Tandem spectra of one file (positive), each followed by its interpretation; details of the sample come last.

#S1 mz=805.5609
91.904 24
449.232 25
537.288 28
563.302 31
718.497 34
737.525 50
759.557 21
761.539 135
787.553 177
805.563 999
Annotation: Losses from the precursor: H2O to 787.553, CH2O2 to 759.557. RT = 11.5 min

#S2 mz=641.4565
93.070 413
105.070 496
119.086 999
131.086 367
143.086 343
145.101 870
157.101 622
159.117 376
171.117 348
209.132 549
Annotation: Best ion formula, uncertain: C43H61O4+. (p = 0.53). RT = 11.5 min.
Peak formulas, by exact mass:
  m/z 93.070 C7H9+
  m/z 105.070 C8H9+
  m/z 119.086 C9H11+
  m/z 131.086 C10H11+
  m/z 143.086 C11H11+
  m/z 145.101 C11H13+
  m/z 157.101 C12H13+
  m/z 159.117 C12H15+
  m/z 171.117 C13H15+
  m/z 209.132 C16H17+

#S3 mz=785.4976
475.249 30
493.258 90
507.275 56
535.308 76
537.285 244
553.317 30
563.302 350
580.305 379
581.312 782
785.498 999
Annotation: Ion C50H65N4O4+, likely [M+H]+ of C50H64N4O4; structure open. Likely class: Tetrapyrroles and derivatives. (p = 0.75). RT = 11.7 min.
Possible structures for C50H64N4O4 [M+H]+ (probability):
  0.26 CCCC1=C(C)c2cc3nc(cc4[nH]c(c5c6[nH]c(cc1n2)c(CC)c6C(O)=C5)C(CCC(=O)OCC=C(C)CCC=C(C)CCC=C(C)C)C4C)C(C)=C3C(C)O
  0.24 CCC1=C(C)c2cc3[nH]c(c(C)c4nc(c5c6[nH]c(cc1n2)c(CC)c6C(=O)C5)C(CCC(=O)OCC=C(C)CCC=C(C)CCC=C(C)C)C4C)c(C)c3C(C)O
  0.07 CC(C)=CCCC(C)=CCCC(C)=CCOC(=O)CCC1c2nc(cc3[nH]c(cc4nc(cc5[nH]c6c2CC(=O)c6c5C)C(CC(C)C)=C4C)c(C(C)O)c3C)C1C
  0.43 something else
Peak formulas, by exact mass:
  m/z 507.275 C32H35N4O2+
  m/z 535.308 C34H39N4O2+
  m/z 537.285 C33H37N4O3+
  m/z 563.302 C35H39N4O3+
  m/z 580.305 C35H40N4O4+•
  m/z 581.312 C35H41N4O4+
  m/z 785.498 precursor

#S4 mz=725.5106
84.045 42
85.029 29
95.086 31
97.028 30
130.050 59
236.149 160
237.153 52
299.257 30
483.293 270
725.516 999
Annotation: Small ions: 130.050 C5H8NO3+, 97.028 C5H5O2+, 95.086 C7H11+, 85.029 C4H5O2+, 84.045 C4H6NO+. Possible markers: 84.045 (glutamate or glutamine fragment). RT = 11.7 min

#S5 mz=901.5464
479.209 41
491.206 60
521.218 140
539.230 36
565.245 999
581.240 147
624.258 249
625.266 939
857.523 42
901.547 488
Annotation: Ion C55H73N4O7+, likely [M+H]+ of C55H72N4O7; structure open. This scan alone may not settle the call. (p = 0.71). RT = 11.7 min.
Possible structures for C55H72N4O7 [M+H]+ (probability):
  0.22 C=Cc1c(C)c2cc3nc(c4c5[nH]c(cc6nc(cc1[nH]2)C(C=O)=C6CC)c(C)c5C(=O)C4(O)C(=O)OC)C(CCC(=O)OCC=C(C)CCCC(C)CCCC(C)CCCC(C)C)C3C
  0.78 something else
Peak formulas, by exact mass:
  m/z 521.218 C31H29N4O4+
  m/z 565.245 C33H33N4O5+
  m/z 581.240 C33H33N4O6+
  m/z 624.258 C35H36N4O7+•
  m/z 625.266 C35H37N4O7+
  m/z 857.523 C53H69N4O6+ (C2H4O lost)
  m/z 901.547 precursor

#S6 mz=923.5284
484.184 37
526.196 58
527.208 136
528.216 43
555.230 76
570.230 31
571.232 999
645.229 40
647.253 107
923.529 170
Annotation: Best ion formula, uncertain: C55H72N4NaO7+. Another ion of the same compound would help confirm this. (p = 0.68). RT = 11.7 min.
Peak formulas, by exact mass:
  m/z 555.230 C36H31N2O4+
  m/z 647.253 C37H35N4O7+
  m/z 923.529 precursor

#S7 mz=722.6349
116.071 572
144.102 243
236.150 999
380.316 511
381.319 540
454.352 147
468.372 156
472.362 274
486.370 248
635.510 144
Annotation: Small ions: 144.102 C7H14NO2+, 116.071 C5H10NO2+. RT = 11.7 min

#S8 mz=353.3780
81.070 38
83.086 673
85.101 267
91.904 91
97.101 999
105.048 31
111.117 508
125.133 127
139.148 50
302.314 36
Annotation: Ion C24H49O+, likely [M+H]+ of C24H48O; structure open. Likely class: Fatty Acyls. (p = 0.85). RT = 11.7 min.
Peak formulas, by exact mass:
  m/z 83.086 C6H11+
  m/z 85.101 C6H13+
  m/z 97.101 C7H13+
  m/z 111.117 C8H15+
  m/z 125.133 C9H17+
  m/z 139.148 C10H19+

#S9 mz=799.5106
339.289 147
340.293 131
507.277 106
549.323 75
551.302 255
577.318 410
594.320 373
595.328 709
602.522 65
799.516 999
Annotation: Unknown. RT = 11.9 min

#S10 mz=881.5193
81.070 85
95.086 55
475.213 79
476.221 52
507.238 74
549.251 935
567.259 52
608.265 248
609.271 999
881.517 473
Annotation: Small ions: 95.086 C7H11+, 81.070 C6H9+. RT = 12.0 min

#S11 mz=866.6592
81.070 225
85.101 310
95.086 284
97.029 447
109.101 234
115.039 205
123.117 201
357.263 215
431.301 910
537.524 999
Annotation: Small ions: 123.117 C9H15+, 115.039 C5H7O3+, 109.101 C8H13+, 97.029 C5H5O2+, 95.086 C7H11+, 85.101 C6H13+, 81.070 C6H9+. RT = 12.0 min

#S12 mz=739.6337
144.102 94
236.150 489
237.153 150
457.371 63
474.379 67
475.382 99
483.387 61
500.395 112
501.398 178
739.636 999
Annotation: Small ions: 144.102 C7H14NO2+. RT = 12.0 min

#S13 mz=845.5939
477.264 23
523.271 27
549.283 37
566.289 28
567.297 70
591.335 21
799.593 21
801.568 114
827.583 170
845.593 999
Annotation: Best ion formula, uncertain: C54H77N4O4+. (p = 0.57). RT = 12.1 min.
Peak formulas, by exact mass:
  m/z 477.264 C31H33N4O+
  m/z 523.271 C32H35N4O3+
  m/z 566.289 C34H38N4O4+•
  m/z 567.297 C34H39N4O4+
  m/z 591.335 C37H43N4O3+
  m/z 801.568 C52H73N4O3+ (C2H4O lost)
  m/z 827.583 C54H75N4O3+ (H2O lost)
  m/z 845.593 precursor

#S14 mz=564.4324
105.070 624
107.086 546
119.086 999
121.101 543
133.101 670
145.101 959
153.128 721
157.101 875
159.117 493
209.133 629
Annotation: Small ions: 159.117 C12H15+, 157.101 C12H13+, 153.128 C10H17O+, 145.101 C11H13+, 133.101 C10H13+, 121.101 C9H13+, 119.086 C9H11+, 107.086 C8H11+, 105.070 C8H9+. RT = 12.1 min

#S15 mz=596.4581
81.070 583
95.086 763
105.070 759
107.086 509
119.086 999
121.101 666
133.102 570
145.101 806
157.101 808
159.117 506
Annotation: Formula candidates: C40H58N3O+ (100% of fragment height). Small ions: 159.117 C12H15+, 157.101 C12H13+, 145.101 C11H13+, 133.102 C10H13+, 121.101 C9H13+, 119.086 C9H11+, 107.086 C8H11+, 105.070 C8H9+, 95.086 C7H11+, 81.070 C6H9+. RT = 12.2 min

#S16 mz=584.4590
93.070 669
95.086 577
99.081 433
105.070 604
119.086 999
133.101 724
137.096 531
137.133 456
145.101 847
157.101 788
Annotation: Formula candidates: C37H63NO2P+ (100% of fragment height). Small ions: 157.101 C12H13+, 145.101 C11H13+, 137.133 C10H17+, 137.096 C9H13O+, 133.101 C10H13+, 119.086 C9H11+, 105.070 C8H9+, 99.081 C6H11O+, 95.086 C7H11+, 93.070 C7H9+. RT = 12.3 min

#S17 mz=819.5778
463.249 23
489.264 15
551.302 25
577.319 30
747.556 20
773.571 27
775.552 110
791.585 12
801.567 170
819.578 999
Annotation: Losses from the precursor: H2O to 801.567, CH2O2 to 773.571. RT = 12.3 min

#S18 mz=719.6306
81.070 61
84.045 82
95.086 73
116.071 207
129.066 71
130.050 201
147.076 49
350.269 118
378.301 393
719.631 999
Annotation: Small ions: 147.076 C5H11N2O3+, 130.050 C5H8NO3+, 129.066 C5H9N2O2+, 116.071 C5H10NO2+, 95.086 C7H11+, 84.045 C4H6NO+, 81.070 C6H9+. Possible markers: 84.045 (glutamate or glutamine fragment). RT = 12.5 min

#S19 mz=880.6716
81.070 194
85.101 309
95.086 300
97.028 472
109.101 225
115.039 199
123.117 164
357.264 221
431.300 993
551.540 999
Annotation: Small ions: 123.117 C9H15+, 115.039 C5H7O3+, 109.101 C8H13+, 97.028 C5H5O2+, 95.086 C7H11+, 85.101 C6H13+, 81.070 C6H9+. RT = 12.6 min

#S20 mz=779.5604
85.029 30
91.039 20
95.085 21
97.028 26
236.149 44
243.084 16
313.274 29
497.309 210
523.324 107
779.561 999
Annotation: Small ions: 97.028 C5H5O2+, 95.085 C7H11+, 91.039 C3H7O3+, 85.029 C4H5O2+. RT = 12.6 min

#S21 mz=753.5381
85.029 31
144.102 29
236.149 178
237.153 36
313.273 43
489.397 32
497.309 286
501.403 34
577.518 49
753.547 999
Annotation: Small ions: 144.102 C7H14NO2+, 85.029 C4H5O2+. RT = 12.6 min

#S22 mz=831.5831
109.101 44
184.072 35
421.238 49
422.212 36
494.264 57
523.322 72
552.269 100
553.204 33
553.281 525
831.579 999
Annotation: Small ions: 109.101 C8H13+. RT = 12.7 min

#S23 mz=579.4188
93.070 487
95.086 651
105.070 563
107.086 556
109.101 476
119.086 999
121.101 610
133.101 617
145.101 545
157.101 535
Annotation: Formula candidates: C41H55O2+ (100% of fragment height). Small ions: 157.101 C12H13+, 145.101 C11H13+, 133.101 C10H13+, 121.101 C9H13+, 119.086 C9H11+, 109.101 C8H13+, 107.086 C8H11+, 105.070 C8H9+, 95.086 C7H11+, 93.070 C7H9+. RT = 13.0 min

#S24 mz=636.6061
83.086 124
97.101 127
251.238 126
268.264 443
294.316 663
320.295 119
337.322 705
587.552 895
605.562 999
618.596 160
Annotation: Formula candidates: C39H78N3O3+ (100% of fragment height). If right, neutral C39H77N3O3, [M+H]+. Assuming C39H78N3O3+: fragment formulas: 618.596 C39H76N3O2+, 605.562 C38H73N2O3+, 587.552 C38H71N2O2+, 337.322 C21H41N2O+, 320.295 C21H38NO+, 294.316 C20H40N+, 268.264 C17H34NO+, 251.238 C17H31O+, 97.101 C7H13+, 83.086 C6H11+. Losses from the precursor: H2O to 618.596, CH5N to 605.562. RT = 13.1 min

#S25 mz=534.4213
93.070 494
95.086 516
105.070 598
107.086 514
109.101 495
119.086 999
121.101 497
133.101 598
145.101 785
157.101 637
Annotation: Small ions: 157.101 C12H13+, 145.101 C11H13+, 133.101 C10H13+, 121.101 C9H13+, 119.086 C9H11+, 109.101 C8H13+, 107.086 C8H11+, 105.070 C8H9+, 95.086 C7H11+, 93.070 C7H9+. RT = 13.1 min

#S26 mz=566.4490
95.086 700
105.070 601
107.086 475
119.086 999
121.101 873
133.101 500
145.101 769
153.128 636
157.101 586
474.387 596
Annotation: Small ions: 157.101 C12H13+, 153.128 C10H17O+, 145.101 C11H13+, 133.101 C10H13+, 121.101 C9H13+, 119.086 C9H11+, 107.086 C8H11+, 105.070 C8H9+, 95.086 C7H11+. RT = 13.3 min

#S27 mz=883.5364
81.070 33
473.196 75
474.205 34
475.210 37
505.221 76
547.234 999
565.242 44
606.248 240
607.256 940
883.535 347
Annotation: Best ion formula, uncertain: C55H71N4O6+. Likely class: Tetrapyrroles and derivatives. (p = 0.67). RT = 13.3 min.
Possible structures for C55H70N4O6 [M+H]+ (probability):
  0.08 C=Cc1c(C)c2cc3nc(c4c5[nH]c(cc6nc(cc1[nH]2)C(C=O)=C6CC)c(C)c5C(=O)C4C(=O)OC)C(CCC(=O)OCC=C(C)CCCC(C)CCCC(C)CCC=C(C)C)C3C (in silico)
  0.06 C=CC1=C(C)C2=NC1=CC1=NC(=C(CC)C1=CO)C=C1N=C3C(=C1C)C(=O)C(C(=O)OC)C3=C1NC(=C2)C(C)C1CCC(=O)OCC=C(C)CCCC(C)CCCC1(C)CCC1C(C)C
  0.04 C=CC1=C(C)C2=NC1=CC1=NC(=CC3=NC4=C(C5=NC(=C2)C(C)C5CCC(=O)OCC=C(C)CCCC(C)CCCC(C)CCC=C(C)C)C(O)(C(=O)OC)C(=O)C4=C3C)C(CC)=C1C (in silico)
  0.82 something else
Peak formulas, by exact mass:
  m/z 547.234 C33H31N4O4+
  m/z 606.248 C35H34N4O6+•
  m/z 607.256 C35H35N4O6+
  m/z 883.535 precursor

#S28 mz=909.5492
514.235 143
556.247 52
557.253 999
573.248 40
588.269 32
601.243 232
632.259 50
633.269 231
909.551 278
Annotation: Best ion formula, uncertain: C55H74N4NaO6+. This scan alone may not settle the call. (p = 0.73). RT = 13.4 min

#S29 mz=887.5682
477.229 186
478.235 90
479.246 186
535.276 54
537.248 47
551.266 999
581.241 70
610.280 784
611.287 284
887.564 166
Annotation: Ion C55H75N4O6+, likely [M+H]+ of C55H74N4O6; structure open. (p = 0.73). RT = 13.4 min.
Peak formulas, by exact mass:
  m/z 479.246 C30H31N4O2+
  m/z 537.248 C32H33N4O4+
  m/z 551.266 C33H35N4O4+
  m/z 581.241 C33H33N4O6+
  m/z 610.280 C35H38N4O6+•
  m/z 611.287 C35H39N4O6+
  m/z 887.564 precursor

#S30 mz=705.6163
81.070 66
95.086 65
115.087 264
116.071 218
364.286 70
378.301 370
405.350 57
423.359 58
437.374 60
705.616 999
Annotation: Ion C43H81N2O5+, likely [M+H]+ of C43H80N2O5; structure open. This scan alone may not settle the call. (p = 0.83). RT = 13.5 min.
Possible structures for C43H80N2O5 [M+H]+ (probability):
  0.16 CCCCCCCCC=CCCCCCCCC(=O)OC(CCCCCCCC=CCCCCCCCC)CC(=O)NC(CCCN)C(=O)O (in silico)
  0.05 CCCCCCCCC=CCCCCCCCC(=O)OC(C=CCCCCCCCC)CCCCCCCCC(=O)NC(CCCN)C(=O)O
  0.79 something else
Peak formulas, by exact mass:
  m/z 81.070 C6H9+
  m/z 95.086 C7H11+
  m/z 115.087 C5H11N2O+
  m/z 116.071 C5H10NO2+
  m/z 364.286 C22H38NO3+
  m/z 378.301 C23H40NO3+
  m/z 423.359 C25H47N2O3+
  m/z 437.374 C26H49N2O3+
  m/z 705.616 precursor

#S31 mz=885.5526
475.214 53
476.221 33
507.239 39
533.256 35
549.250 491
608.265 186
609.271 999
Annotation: Tentatively Pheophytin-b, C=Cc1c(C)c2cc3nc(c4c5[nH]c(cc6nc(cc1[nH]2)C(C=O)=C6CC)c(C)c5C(=O)C4C(=O)OC)C(CCC(=O)OCC=C(C)CCCC(C)CCCC(C)CCCC(C)C)C3C or a related isomer (C55H72N4O6, [M+H]+). Likely class: Tetrapyrroles and derivatives. This scan alone may not settle the call. (p = 0.55). RT = 13.6 min.
Possible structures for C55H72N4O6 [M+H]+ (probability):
  0.55 Pheophytin-b, C=Cc1c(C)c2cc3nc(c4c5[nH]c(cc6nc(cc1[nH]2)C(C=O)=C6CC)c(C)c5C(=O)C4C(=O)OC)C(CCC(=O)OCC=C(C)CCCC(C)CCCC(C)CCCC(C)C)C3C
  0.45 something else
Peak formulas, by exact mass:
  m/z 549.250 C33H33N4O4+
  m/z 608.265 C35H36N4O6+•
  m/z 609.271 C35H37N4O6+

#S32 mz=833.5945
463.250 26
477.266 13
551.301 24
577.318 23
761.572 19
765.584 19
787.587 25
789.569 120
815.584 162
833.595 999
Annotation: Losses from the precursor: H2O to 815.584, CH2O2 to 787.587. RT = 13.7 min

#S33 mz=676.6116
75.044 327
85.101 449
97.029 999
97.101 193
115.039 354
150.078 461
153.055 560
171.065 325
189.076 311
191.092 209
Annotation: Small ions: 153.055 C8H9O3+, 115.039 C5H7O3+, 97.101 C7H13+, 97.029 C5H5O2+, 85.101 C6H13+, 75.044 C3H7O2+. RT = 13.7 min

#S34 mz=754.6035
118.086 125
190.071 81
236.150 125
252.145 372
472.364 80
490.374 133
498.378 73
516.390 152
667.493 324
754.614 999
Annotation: Small ions: 118.086 C5H12NO2+. RT = 13.7 min

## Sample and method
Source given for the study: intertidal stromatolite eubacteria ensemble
Mass spectrometer: Q Exactive
Preparation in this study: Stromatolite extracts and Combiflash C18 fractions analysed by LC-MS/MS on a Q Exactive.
Run details: flag: 10; setting: intertidal pool; material: stromatolite
Study: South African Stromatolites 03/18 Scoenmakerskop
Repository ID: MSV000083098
